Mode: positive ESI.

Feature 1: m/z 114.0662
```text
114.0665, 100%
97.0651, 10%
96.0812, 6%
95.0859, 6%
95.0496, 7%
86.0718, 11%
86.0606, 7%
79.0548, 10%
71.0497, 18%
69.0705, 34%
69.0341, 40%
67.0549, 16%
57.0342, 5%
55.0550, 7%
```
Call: C4H8N3O+; most likely C4H7N3O as [M+H]+. No structure assigned. Retention 0.0 min.

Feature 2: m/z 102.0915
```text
102.0917, 71% [C5H12NO+ (precursor)]
100.0760, 6%
87.0683, 100%
85.0289, 8%
83.0496, 16%
75.0446, 5%
72.0450, 15% [C3H6NO+]
60.0563, 7%
60.0451, 7% [C2H6NO+]
59.0611, 7%
59.0499, 12% [C3H7O+]
58.0658, 7% [C3H8N+]
57.0706, 7% [C4H9+]
55.0550, 42% [C4H7+]
```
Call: Ion formula probably C5H12NO+. Retention 0.0 min.

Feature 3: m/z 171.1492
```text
171.1493, 88% [C9H19N2O+ (precursor)]
97.1015, 20% [C7H13+]
97.0652, 20% [C6H9O+]
95.0859, 39% [C7H11+]
93.0577, 58% [C6H7N+•]
92.0499, 53% [C6H6N+]
89.0714, 81% [C3H9N2O+]
83.0860, 50% [C6H11+]
81.0704, 34% [C6H9+]
79.0547, 22% [C6H7+]
72.0450, 100% [C3H6NO+]
69.0705, 65% [C5H9+]
67.0549, 32% [C5H7+]
55.0550, 76% [C4H7+]
```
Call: Ion formula probably C9H19N2O+. Retention 0.0 min.

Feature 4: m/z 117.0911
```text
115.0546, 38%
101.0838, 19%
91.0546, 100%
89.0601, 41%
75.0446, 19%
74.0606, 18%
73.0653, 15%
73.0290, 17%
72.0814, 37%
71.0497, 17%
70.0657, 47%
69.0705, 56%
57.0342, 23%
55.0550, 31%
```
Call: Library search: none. No confident formula. Neutral losses: C2H4 to 89.0601, C3H6 to 75.0446, C2H6O to 71.0497. Fragments with one fitting formula: 89.0601 C4H9O2+, 75.0446 C3H7O2+, 74.0606 C3H8NO+, 73.0653 C4H9O+, 73.0290 C3H5O2+, 72.0814 C4H10N+, 71.0497 C4H7O+, 70.0657 C4H8N+, 69.0705 C5H9+, 57.0342 C3H5O+, 55.0550 C4H7+. Retention 0.1 min.

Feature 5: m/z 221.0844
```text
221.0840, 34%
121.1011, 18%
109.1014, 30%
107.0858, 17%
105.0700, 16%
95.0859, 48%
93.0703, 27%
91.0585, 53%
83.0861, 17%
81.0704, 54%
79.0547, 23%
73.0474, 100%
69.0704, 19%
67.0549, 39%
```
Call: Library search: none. No confident formula. Fragments with one fitting formula: 109.1014 C8H13+, 107.0858 C8H11+, 105.0700 C8H9+, 95.0859 C7H11+, 93.0703 C7H9+, 83.0861 C6H11+, 81.0704 C6H9+, 79.0547 C6H7+, 69.0704 C5H9+, 67.0549 C5H7+. Retention 0.1 min.

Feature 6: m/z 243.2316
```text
243.2319, 26% [C15H31O2+ (precursor)]
119.0857, 27%
107.0857, 22% [C8H11+]
105.0702, 25%
97.1016, 52% [C7H13+]
95.0860, 55% [C7H11+]
93.0704, 28% [C7H9+]
83.0860, 65% [C6H11+]
81.0704, 69% [C6H9+]
71.0862, 36% [C5H11+]
69.0705, 100% [C5H9+]
67.0550, 38% [C5H7+]
57.0707, 77% [C4H9+]
55.0550, 73% [C4H7+]
```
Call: Tentatively Pentadecanoic acid, CCCCCCCCCCCCCCC(=O)O or a related isomer (C15H30O2, [M+H]+). Retention 0.1 min.
Chance of each structure for C15H30O2 [M+H]+: Pentadecanoic acid, CCCCCCCCCCCCCCC(=O)O: 0.17; none of these: 0.83

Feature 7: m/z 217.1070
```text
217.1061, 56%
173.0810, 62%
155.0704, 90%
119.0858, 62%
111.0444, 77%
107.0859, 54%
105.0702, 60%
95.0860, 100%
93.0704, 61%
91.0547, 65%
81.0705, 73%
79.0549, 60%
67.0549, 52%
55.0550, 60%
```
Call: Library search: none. Ranked ion formulas (unconfirmed): C10H17O5+, score 0.89. Under C10H17O5+: peaks explained: 173.0810 C8H13O4+, 155.0704 C8H11O3+, 119.0858 C9H11+, 111.0444 C6H7O2+, 107.0859 C8H11+, 105.0702 C8H9+, 95.0860 C7H11+, 93.0704 C7H9+, 91.0547 C7H7+, 81.0705 C6H9+, 79.0549 C6H7+, 67.0549 C5H7+, 55.0550 C4H7+. Neutral losses: C6H10O5 to 55.0550. Retention 0.1 min.

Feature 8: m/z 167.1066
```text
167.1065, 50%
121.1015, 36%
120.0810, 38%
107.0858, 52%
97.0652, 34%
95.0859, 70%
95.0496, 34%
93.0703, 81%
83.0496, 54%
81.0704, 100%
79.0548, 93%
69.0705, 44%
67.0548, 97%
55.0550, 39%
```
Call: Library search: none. No confident formula. Neutral losses: CH2O2 to 121.1015, C2H4O2 to 107.0858. Fragments with one fitting formula: 121.1015 C9H13+, 120.0810 C8H10N+, 107.0858 C8H11+, 97.0652 C6H9O+, 95.0859 C7H11+, 95.0496 C6H7O+, 93.0703 C7H9+, 83.0496 C5H7O+, 81.0704 C6H9+, 79.0548 C6H7+, 69.0705 C5H9+, 67.0548 C5H7+, 55.0550 C4H7+. Retention 0.1 min.

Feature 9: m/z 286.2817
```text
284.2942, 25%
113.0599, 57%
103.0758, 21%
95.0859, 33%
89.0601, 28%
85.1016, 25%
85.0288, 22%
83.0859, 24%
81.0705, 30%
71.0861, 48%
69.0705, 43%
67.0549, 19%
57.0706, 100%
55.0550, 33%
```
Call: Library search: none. No confident formula. Fragments with one fitting formula: 85.1016 C6H13+, 85.0288 C4H5O2+, 83.0859 C6H11+, 81.0705 C6H9+, 71.0861 C5H11+, 69.0705 C5H9+, 67.0549 C5H7+, 57.0706 C4H9+, 55.0550 C4H7+. Retention 0.1 min.

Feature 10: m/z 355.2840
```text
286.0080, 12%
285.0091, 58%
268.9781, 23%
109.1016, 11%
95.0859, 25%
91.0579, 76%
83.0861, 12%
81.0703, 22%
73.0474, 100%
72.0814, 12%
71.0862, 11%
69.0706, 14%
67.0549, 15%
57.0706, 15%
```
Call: The ion is C21H39O4+. Some main peaks are unassigned, so the spectrum may be mixed. Retention 0.1 min.

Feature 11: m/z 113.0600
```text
113.0599, 100% [C6H9O2+ (precursor)]
111.0807, 12%
97.0650, 11%
95.0860, 14%
95.0494, 18% [C6H7O+]
86.0718, 25%
86.0605, 19%
79.0548, 21%
71.0497, 41% [C4H7O+]
69.0705, 58% [C5H9+]
69.0341, 92% [C4H5O+]
67.0549, 46% [C5H7+]
55.0550, 20% [C4H7+]
55.0186, 13% [C3H3O+]
```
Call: Ion formula probably C6H9O2+. May be an in-source fragment. Retention 0.1 min.

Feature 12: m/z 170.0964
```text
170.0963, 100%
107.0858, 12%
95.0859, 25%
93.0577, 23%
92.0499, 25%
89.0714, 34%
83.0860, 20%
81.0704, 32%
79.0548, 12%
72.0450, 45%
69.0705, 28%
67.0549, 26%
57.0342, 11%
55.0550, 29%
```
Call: The ion is C12H12N+. Retention 0.1 min.

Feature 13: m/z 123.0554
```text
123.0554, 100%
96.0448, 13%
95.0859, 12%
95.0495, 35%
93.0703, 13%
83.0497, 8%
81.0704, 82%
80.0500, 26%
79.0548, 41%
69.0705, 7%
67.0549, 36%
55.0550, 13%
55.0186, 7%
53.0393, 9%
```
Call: The ion is C6H7N2O+. Retention 0.1 min.

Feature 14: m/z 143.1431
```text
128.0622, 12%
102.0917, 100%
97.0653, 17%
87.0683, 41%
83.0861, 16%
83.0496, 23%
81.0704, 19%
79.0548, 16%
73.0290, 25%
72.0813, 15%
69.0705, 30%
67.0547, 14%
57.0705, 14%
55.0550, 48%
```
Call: C9H19O+; most likely C9H18O as [M+H]+. No structure assigned. Some main peaks are unassigned, so the spectrum may be mixed. Retention 0.1 min.

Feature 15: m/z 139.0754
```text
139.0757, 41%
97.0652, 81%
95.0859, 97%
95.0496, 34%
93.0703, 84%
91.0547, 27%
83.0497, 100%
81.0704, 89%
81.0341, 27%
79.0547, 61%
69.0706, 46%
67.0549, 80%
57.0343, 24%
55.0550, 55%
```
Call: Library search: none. No confident formula. Neutral losses: C2H2O to 97.0652, CO2 to 95.0859, CH2O2 to 93.0703, C2H4O2 to 79.0547. Fragments with one fitting formula: 97.0652 C6H9O+, 95.0859 C7H11+, 95.0496 C6H7O+, 93.0703 C7H9+, 91.0547 C7H7+, 83.0497 C5H7O+, 81.0704 C6H9+, 81.0341 C5H5O+, 79.0547 C6H7+, 69.0706 C5H9+, 67.0549 C5H7+, 57.0343 C3H5O+, 55.0550 C4H7+. Retention 0.2 min.

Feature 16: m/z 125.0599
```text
125.0599, 27% [C7H9O2+ (precursor)]
123.0553, 68%
107.0858, 13%
97.0651, 19% [C6H9O+]
96.0448, 14%
95.0496, 18% [C6H7O+]
83.0496, 29% [C5H7O+]
81.0704, 100% [C6H9+]
80.0500, 19%
79.0548, 61% [C6H7+]
69.0705, 28% [C5H9+]
67.0549, 48% [C5H7+]
55.0550, 24% [C4H7+]
55.0186, 17% [C3H3O+]
```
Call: C7H9O2+; most likely C7H8O2 as [M+H]+. No structure assigned. Retention 0.2 min.
Chance of each structure for C7H8O2 [M+H]+: Gastrodigenin, OCc1ccc(O)cc1: 0.08; Methylhydroquinone, Cc1cc(O)ccc1O: 0.07; 3-hydroxybenzyl alcohol, OCc1cccc(O)c1: 0.04; Salicyl alcohol, OCc1ccccc1O: 0.03; none of these: 0.78

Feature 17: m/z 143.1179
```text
102.0917, 100% [C5H12NO+]
97.0652, 12% [C6H9O+]
87.0683, 28%
84.0450, 11% [C4H6NO+]
83.0860, 17% [C6H11+]
83.0497, 23% [C5H7O+]
81.0704, 19% [C6H9+]
79.0549, 15% [C6H7+]
73.0290, 19%
71.0498, 13% [C4H7O+]
69.0705, 24% [C5H9+]
67.0549, 15% [C5H7+]
57.0706, 16% [C4H9+]
55.0550, 38% [C4H7+]
```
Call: Ion formula probably C7H15N2O+. Retention 0.2 min.

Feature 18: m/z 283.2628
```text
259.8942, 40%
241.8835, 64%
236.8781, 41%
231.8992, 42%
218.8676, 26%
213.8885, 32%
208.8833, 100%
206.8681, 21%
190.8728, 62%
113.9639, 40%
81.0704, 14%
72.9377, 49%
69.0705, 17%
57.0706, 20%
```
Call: Reads as inorganic or metal-containing ion. Retention 0.2 min.

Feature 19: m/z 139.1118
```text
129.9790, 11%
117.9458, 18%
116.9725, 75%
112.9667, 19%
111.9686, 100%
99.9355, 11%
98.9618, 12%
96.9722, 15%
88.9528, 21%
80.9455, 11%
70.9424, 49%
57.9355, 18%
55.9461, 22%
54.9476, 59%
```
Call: Reads as inorganic or metal-containing ion. Retention 0.2 min.

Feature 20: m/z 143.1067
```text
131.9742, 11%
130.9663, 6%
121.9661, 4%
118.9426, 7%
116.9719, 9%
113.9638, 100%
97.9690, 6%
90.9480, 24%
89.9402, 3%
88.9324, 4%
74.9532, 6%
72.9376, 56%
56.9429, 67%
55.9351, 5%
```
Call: Reads as inorganic or metal-containing ion. Retention 0.2 min.

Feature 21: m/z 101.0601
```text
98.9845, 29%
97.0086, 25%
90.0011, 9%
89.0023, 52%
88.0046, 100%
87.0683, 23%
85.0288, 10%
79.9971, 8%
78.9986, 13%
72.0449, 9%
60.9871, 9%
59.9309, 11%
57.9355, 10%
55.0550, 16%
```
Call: C5H9O2+; most likely C5H8O2 as [M+H]+. No structure assigned. Some main peaks are unassigned, so the spectrum may be mixed. Retention 0.2 min.

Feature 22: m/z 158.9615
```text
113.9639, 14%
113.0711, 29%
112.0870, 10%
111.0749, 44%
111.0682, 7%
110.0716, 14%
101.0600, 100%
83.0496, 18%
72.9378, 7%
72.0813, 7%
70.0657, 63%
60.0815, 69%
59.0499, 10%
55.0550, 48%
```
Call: Probably not a sample metabolite as such: iron adduct ion, FeC3H5NO3+. A better scan would help confirm this. Retention 0.2 min.

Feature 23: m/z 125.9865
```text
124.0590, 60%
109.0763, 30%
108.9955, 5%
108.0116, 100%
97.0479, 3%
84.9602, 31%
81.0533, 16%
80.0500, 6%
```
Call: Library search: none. No confident formula. Retention 0.2 min.

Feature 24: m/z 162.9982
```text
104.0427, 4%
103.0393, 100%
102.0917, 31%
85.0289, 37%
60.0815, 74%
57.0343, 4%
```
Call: Reads as inorganic or metal-containing ion. A better scan would help confirm this. Retention 0.2 min.

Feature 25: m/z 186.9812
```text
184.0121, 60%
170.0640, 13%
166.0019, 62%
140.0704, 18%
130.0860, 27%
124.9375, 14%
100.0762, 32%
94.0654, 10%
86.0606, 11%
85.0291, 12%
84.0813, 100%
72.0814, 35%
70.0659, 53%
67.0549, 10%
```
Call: Reads as inorganic or metal-containing ion. A better scan would help confirm this. Retention 0.2 min.

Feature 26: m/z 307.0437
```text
307.0432, 100% [C10H12KN4O5+ (precursor)]
187.9579, 3%
185.9598, 33%
176.1219, 2%
176.0403, 2%
175.1189, 9%
175.0016, 47% [C5H4KN4O+]
169.9857, 9% [C4H5KNO4+]
158.9216, 3%
130.0495, 2%
104.1073, 14%
86.0394, 1%
70.0658, 3% [C4H8N+]
```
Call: [M+K]+ of C10H12N4O5, probably Inosine, O=c1nc[nH]c2c1ncn2C1OC(CO)C(O)C1O. Another ion of the same compound would help confirm this. Retention 0.3 min.

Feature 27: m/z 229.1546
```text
229.1544, 100% [C11H21N2O3+ (precursor)]
170.0812, 1%
169.9854, 1%
143.0897, 2%
142.0862, 28% [C7H12NO2+]
124.0758, 3% [C7H10NO+]
114.0914, 2% [C6H12NO+]
114.0551, 4% [C5H8NO2+]
112.0507, 2%
71.0690, 1%
70.0657, 31% [C4H8N+]
60.0815, 7% [C3H10N+]
58.0658, 5% [C3H8N+]
```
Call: [M]+ of C11H21N2O3; best candidate, uncertain: Tmap, CC(C(=O)N1CCCC1C(=O)[O-])[N+](C)(C)C. Class: Carboxylic acids and derivatives. Retention 0.3 min.
Chance of each structure for C11H20N2O3 [M]+: Tmap, CC(C(=O)N1CCCC1C(=O)[O-])[N+](C)(C)C: 0.70; none of these: 0.30

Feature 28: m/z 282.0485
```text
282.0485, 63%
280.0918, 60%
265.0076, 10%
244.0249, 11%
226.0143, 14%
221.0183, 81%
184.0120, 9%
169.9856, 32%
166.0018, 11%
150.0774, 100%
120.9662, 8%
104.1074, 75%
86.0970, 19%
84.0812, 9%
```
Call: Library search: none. No confident formula. Retention 0.3 min.

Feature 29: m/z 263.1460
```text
246.1328, 5%
164.9299, 14%
145.0495, 3%
144.0477, 18%
132.0768, 100% [C4H10N3O2+]
122.0714, 75% [C6H8N3+]
104.1073, 39% [C5H14NO+]
90.0554, 28% [C3H8NO2+]
86.0323, 3%
85.0289, 65% [C4H5O2+]
84.0813, 3%
81.0452, 7% [C4H5N2+]
60.0815, 11% [C3H10N+]
59.0499, 4%
```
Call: [2M+H]+ of C4H9N3O2; best candidate, uncertain: Creatine, CN(CC(=O)O)C(=N)N. Another ion of the same compound would help confirm this. Retention 0.3 min.

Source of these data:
Sample origin: Mus musculus
Acquired on: Q Exactive
Extract: aqueous only, no organic extraction
Material: heart slices
Latitude and longitude as deposited: 35.19 N, 97.44 W
Method: C8 column, positive mode, Q Exactive
Dataset: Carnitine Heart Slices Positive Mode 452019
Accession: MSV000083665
